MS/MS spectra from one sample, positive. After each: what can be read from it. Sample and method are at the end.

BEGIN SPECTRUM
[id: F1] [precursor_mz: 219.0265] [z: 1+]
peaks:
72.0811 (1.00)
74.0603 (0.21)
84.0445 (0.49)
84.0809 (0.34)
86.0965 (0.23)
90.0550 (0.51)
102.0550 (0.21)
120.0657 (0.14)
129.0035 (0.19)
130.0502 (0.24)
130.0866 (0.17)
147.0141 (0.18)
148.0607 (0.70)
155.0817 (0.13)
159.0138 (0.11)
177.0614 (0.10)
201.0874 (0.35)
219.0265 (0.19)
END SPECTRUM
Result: Low-mass fragments fit 130.0502 C5H8NO3+, 102.0550 C4H8NO2+, 90.0550 C3H8NO2+, 84.0445 C4H6NO+, 74.0603 C3H8NO+. Often a marker: 84.0445 (glutamate or glutamine fragment); isomers are possible. Observed at 0.3 min.

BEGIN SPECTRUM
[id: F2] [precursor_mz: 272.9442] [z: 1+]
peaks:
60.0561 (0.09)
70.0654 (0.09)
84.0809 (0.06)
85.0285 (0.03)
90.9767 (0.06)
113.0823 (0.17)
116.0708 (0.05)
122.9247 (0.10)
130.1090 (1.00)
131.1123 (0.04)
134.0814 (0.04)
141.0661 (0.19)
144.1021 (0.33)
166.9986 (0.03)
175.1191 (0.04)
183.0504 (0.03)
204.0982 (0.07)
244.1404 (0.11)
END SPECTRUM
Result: Likely inorganic or metal-containing ion. This scan alone may not settle the call. Observed at 0.2 min.

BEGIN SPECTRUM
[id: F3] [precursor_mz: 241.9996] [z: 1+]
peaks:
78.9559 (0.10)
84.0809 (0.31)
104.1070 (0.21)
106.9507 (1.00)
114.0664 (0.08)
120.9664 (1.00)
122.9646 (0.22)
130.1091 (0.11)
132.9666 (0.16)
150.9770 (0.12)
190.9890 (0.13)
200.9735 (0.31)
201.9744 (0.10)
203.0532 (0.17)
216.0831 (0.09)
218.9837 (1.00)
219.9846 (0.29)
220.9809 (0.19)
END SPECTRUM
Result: Likely inorganic or metal-containing ion. This scan alone may not settle the call. Observed at 0.2 min.

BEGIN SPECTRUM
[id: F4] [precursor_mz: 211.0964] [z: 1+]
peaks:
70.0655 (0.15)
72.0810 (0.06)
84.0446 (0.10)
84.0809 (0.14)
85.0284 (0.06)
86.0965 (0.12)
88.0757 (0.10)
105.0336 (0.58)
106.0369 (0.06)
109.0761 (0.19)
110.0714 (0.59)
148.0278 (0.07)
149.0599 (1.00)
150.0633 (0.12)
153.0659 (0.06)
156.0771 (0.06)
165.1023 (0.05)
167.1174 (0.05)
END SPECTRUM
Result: Low-mass fragments fit 156.0771 C6H10N3O2+, 153.0659 C7H9N2O2+, 110.0714 C5H8N3+, 109.0761 C6H9N2+, 88.0757 C4H10NO+, 85.0284 C4H5O2+, 72.0810 C4H10N+, 70.0655 C4H8N+. Often a marker: 110.0714 (histidine immonium), 70.0655 (proline immonium); isomers are possible. Observed at 0.2 min.

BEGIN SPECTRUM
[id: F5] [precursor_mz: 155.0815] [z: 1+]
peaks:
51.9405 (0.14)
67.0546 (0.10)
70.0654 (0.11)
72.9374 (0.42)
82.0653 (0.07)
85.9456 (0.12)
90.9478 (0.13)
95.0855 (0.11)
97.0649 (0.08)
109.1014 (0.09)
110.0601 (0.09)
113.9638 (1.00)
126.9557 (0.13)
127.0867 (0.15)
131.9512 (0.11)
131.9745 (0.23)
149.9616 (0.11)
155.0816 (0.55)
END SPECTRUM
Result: Ion C7H11N2O2+, likely [M+H]+ of C7H10N2O2; structure open. Some main peaks are unassigned, so the spectrum may be mixed. Observed at 0.2 min.

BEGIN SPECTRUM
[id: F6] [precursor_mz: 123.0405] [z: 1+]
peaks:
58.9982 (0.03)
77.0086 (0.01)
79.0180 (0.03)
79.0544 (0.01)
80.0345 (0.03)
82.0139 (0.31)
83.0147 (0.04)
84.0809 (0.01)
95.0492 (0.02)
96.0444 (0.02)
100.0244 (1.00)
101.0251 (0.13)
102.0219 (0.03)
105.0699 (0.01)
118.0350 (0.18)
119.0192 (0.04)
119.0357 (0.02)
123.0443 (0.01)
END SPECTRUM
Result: Reads as magnesium adduct ion (MgC4H7N2O+). Observed at 0.2 min.

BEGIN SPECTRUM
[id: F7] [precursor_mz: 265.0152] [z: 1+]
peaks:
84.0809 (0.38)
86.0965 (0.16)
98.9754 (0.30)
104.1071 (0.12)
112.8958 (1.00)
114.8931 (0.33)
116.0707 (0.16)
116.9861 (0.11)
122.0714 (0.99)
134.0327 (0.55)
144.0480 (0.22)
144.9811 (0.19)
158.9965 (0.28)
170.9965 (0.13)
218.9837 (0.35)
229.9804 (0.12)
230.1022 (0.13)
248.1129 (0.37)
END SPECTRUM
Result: Reads as calcium adduct ion (CaC12H10O3Na+). This scan alone may not settle the call. Observed at 0.2 min.

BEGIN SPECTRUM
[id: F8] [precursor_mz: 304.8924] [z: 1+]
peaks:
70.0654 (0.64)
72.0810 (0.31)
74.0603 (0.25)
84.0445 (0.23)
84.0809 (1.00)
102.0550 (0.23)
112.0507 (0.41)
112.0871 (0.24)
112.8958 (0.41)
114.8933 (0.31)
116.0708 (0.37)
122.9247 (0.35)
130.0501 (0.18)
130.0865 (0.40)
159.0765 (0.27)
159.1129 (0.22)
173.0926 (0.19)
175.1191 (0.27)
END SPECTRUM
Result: Likely inorganic or metal-containing ion. This scan alone may not settle the call. Observed at 0.3 min.

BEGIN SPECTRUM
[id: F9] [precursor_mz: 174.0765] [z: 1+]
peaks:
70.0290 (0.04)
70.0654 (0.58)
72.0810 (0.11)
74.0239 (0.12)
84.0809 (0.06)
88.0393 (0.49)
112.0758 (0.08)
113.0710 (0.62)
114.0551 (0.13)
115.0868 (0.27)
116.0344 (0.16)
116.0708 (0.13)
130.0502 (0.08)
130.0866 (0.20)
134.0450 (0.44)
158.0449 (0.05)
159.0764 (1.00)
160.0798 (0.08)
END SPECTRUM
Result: Best ion formula, uncertain: C7H12NO4+. Observed at 0.3 min.
Peak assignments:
- m/z 70.0290 C3H4NO+
- m/z 70.0654 C4H8N+
- m/z 72.0810 C4H10N+
- m/z 74.0239 C2H4NO2+
- m/z 84.0809 C5H10N+ loss of C2H2O4
- m/z 88.0393 C3H6NO2+ loss of C4H6O2
- m/z 112.0758 C6H10NO+ loss of CH2O3
- m/z 114.0551 C5H8NO2+ loss of C2H4O2
- m/z 116.0344 C4H6NO3+ loss of C3H6O
- m/z 116.0708 C5H10NO2+ loss of C2H2O2
- m/z 130.0502 C5H8NO3+ loss of C2H4O
- m/z 130.0866 C6H12NO2+ loss of CO2
- m/z 134.0450 C4H8NO4+ loss of C3H4
- m/z 158.0449 C6H8NO4+ loss of CH4

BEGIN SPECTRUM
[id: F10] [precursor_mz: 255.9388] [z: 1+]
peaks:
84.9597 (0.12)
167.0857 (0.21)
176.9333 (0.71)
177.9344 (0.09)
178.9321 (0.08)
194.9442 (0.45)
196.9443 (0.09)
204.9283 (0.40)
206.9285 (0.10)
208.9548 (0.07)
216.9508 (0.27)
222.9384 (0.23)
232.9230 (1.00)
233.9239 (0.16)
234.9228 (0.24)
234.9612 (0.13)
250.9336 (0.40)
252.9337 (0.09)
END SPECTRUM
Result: Likely inorganic or metal-containing ion. Observed at 0.2 min.

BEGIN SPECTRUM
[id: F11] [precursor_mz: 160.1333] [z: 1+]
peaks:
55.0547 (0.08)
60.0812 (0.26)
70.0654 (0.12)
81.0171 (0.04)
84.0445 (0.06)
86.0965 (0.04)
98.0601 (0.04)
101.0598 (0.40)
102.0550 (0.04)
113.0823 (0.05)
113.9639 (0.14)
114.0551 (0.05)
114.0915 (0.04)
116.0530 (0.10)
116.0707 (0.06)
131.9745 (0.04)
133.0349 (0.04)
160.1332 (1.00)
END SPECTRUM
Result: The ion is C8H18NO2+. This scan alone may not settle the call. Observed at 0.3 min.
Peak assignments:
- m/z 55.0547 C4H7+
- m/z 60.0812 C3H10N+
- m/z 70.0654 C4H8N+ loss of C4H10O2
- m/z 84.0445 C4H6NO+ loss of C4H12O
- m/z 86.0965 C5H12N+ loss of C3H6O2
- m/z 98.0601 C5H8NO+ loss of C3H10O
- m/z 101.0598 C5H9O2+ loss of C3H9N
- m/z 102.0550 C4H8NO2+ loss of C4H10
- m/z 114.0915 C6H12NO+ loss of C2H6O
- m/z 116.0707 C5H10NO2+ loss of C3H8
- m/z 160.1332 C8H18NO2+ (precursor)

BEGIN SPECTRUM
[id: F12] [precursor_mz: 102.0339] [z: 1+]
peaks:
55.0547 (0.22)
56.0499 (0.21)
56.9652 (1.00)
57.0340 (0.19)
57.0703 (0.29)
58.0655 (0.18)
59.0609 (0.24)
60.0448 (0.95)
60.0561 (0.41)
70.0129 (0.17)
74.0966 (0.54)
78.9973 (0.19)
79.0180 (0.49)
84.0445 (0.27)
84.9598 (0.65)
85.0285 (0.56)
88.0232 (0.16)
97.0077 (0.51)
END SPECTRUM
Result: No confident match or formula. Observed at 0.2 min.

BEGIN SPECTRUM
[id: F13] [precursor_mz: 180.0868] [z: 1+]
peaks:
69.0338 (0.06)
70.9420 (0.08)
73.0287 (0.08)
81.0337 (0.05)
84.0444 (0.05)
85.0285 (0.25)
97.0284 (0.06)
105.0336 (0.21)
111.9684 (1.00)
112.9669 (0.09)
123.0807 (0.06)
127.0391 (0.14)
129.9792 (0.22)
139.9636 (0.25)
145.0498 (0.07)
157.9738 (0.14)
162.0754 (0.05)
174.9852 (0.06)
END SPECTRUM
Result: Best ion formula, uncertain: C6H14NO5+. Some main peaks are unassigned, so the spectrum may be mixed. Observed at 0.2 min.

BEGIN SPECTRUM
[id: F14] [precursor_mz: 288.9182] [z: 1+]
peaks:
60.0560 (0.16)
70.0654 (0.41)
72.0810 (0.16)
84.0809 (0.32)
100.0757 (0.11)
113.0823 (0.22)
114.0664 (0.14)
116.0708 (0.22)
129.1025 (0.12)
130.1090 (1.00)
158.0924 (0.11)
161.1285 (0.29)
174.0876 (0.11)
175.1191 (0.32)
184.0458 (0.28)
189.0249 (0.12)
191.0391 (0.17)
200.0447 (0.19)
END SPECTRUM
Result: Likely inorganic or metal-containing ion. This scan alone may not settle the call. Observed at 0.2 min.

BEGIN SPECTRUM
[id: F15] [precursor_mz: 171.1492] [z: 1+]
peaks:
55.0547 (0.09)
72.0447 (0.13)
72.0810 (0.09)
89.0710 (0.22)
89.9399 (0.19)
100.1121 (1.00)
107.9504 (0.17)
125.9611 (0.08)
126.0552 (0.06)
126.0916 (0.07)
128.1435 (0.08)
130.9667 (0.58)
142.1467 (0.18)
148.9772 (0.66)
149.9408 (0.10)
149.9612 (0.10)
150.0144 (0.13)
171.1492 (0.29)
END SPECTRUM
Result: Ion C9H19N2O+, likely [M+H]+ of C9H18N2O; structure open. Observed at 0.2 min.
